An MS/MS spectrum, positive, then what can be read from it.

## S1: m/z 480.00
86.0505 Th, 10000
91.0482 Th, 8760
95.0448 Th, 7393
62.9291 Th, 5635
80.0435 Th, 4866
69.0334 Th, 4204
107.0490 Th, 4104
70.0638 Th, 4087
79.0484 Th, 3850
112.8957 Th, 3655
Reads as inorganic or metal-containing ion. A better scan would help confirm this. Eluted at 1.6 min.

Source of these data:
Organism listed for the study: Water
Preparation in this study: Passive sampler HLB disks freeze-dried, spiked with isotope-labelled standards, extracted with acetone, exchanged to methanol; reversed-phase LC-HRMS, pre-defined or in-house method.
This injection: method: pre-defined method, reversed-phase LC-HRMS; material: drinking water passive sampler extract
